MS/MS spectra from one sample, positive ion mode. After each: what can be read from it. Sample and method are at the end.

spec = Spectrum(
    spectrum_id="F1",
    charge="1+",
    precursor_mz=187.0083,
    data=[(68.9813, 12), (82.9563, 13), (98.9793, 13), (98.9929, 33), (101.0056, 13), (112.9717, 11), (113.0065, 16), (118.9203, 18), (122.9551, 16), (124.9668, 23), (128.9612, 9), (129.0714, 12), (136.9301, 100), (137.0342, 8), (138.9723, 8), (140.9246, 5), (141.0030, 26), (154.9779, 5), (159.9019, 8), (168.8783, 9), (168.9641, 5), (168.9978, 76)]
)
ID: Losses from the precursor: H2O to 168.9978, CH2O2 to 141.0030, C2H2O3 to 113.0065. Elutes at 2.8 min.

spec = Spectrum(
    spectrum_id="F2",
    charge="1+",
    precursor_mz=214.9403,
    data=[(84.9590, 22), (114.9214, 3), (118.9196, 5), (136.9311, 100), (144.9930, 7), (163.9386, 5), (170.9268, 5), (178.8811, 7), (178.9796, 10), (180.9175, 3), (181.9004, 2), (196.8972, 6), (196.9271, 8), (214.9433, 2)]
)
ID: Likely inorganic or metal-containing ion. Elutes at 2.8 min.

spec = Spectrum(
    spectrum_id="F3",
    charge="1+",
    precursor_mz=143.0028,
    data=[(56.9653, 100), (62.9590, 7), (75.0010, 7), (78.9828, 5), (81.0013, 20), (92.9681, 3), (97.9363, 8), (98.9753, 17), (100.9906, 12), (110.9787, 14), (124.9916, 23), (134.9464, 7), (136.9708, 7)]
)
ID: Losses from the precursor: H2O to 124.9916, C2H2O to 100.9906. Elutes at 2.9 min.

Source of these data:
Source: Mus musculus
MS platform: 6545 Q-TOF LC/MS
Health: ARDS
Extract: chloroform-methanol-water (1:3:1)
Latitude and longitude as deposited: 40.00 N, 83.02 W
Treatment: ARDS, engineered EVs (IL4)
Material: bronchoalveolar lavage fluid
Project: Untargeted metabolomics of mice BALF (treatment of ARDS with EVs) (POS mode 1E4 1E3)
Keywords: BALF, Mouse, ARDS, lung inflammation, Extracellular vesicles
